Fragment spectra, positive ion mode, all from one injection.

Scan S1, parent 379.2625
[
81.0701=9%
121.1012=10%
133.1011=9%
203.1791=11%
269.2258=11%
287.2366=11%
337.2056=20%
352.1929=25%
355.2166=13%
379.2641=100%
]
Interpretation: Small ions: 133.1011 C10H13+, 121.1012 C9H13+, 81.0701 C6H9+. Elutes at 7.4 min.

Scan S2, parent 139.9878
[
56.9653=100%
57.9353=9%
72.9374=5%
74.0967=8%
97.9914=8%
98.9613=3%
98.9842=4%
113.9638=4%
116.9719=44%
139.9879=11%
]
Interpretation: Reads as inorganic or metal-containing ion. (p = 0.80). Elutes at 7.4 min.

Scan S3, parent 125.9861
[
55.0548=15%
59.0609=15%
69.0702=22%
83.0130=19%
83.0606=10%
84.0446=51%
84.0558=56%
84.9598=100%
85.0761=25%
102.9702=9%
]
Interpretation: Unassigned. Elutes at 7.4 min.

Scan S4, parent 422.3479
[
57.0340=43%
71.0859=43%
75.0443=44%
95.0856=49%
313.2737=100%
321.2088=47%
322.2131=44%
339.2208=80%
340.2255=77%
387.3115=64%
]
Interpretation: Tentatively [3-(2,3-dihydroxypropoxy)-2-hydroxypropyl] hexadecanoate, CCCCCCCCCCCCCCCC(=O)OCC(O)COCC(O)CO or a related isomer (C22H44O6, [M+NH4]+). (p = 0.51). Elutes at 7.4 min.
Peaks:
- 57.0340: C3H5O+
- 71.0859: C5H11+
- 75.0443: C3H7O2+
- 95.0856: C7H11+
- 313.2737: C19H37O3+
- 387.3115: C22H43O5+
Structure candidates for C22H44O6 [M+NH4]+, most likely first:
- [3-(2,3-dihydroxypropoxy)-2-hydroxypropyl] hexadecanoate, CCCCCCCCCCCCCCCC(=O)OCC(O)COCC(O)CO 0.35
- [2-(2,3-dihydroxypropoxy)-3-hydroxypropyl] hexadecanoate, CCCCCCCCCCCCCCCC(=O)OCC(CO)OCC(O)CO 0.08
- none of these 0.57

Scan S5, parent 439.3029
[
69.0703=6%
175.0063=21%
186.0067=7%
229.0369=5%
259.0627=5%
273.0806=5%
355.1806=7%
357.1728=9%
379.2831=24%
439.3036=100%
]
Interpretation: Composition C23H44NaO6+; not identified further. A better scan would help confirm this. Elutes at 7.4 min.

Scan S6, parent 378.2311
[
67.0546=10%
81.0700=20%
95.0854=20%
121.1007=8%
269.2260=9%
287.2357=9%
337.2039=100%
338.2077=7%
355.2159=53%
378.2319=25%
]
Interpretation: Small ions: 121.1007 C9H13+, 95.0854 C7H11+, 81.0700 C6H9+, 67.0546 C5H7+. Elutes at 7.4 min.

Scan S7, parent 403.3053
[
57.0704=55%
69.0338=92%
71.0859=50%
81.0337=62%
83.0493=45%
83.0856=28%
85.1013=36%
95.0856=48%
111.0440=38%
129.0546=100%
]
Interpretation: Tentatively Span 40, CCCCCCCCCCCCCCCC(=O)OCC(O)C1OCC(O)C1O or a related isomer (C22H42O6, [M+H]+). (p = 0.66). Elutes at 7.4 min.
Peaks:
- 57.0704: C4H9+
- 69.0338: C4H5O+
- 71.0859: C5H11+
- 81.0337: C5H5O+
- 83.0493: C5H7O+
- 83.0856: C6H11+
- 85.1013: C6H13+
- 95.0856: C7H11+
- 111.0440: C6H7O2+
- 129.0546: C6H9O3+
Structure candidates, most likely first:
- Span 40, CCCCCCCCCCCCCCCC(=O)OCC(O)C1OCC(O)C1O as [M+H]+ 0.66
- CCCCCCCCCCCCCCCC(=O)OC(C(O)CO)C(O)C(O)CO as [M+H-H2O]+ 0.07
- CCCCCCCCCCCCCCCC(=O)OC(CO)C(O)C(O)C(O)CO as [M+H-H2O]+ 0.06
- 2,3,4,5,6-pentahydroxyhexyl hexadecanoate, CCCCCCCCCCCCCCCC(=O)OCC(O)C(O)C(O)C(O)CO as [M+H-H2O]+ 0.05
- CCCCCCCCCCCCCCCC(=O)OC(CO)C1OCC(O)C1O as [M+H]+ 0.04
- none of these 0.12

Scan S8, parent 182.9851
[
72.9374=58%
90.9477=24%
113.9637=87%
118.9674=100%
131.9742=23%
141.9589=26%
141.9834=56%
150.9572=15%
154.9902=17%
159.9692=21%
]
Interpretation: Reads as inorganic or metal-containing ion. (p = 0.80). Elutes at 7.4 min.

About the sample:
Sample origin: Mus musculus
Acquired on: Q Exactive
Study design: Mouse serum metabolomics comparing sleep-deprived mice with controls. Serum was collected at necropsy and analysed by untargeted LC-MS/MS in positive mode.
Sample: health: healthy; material: serum; method: C18 reverse phase, positive mode, Q Exactive; extract: methanol-water (4:1); strain: C57BL/6N; treatment: control (no sleep deprivation)
Title: ONR Primary - plasma
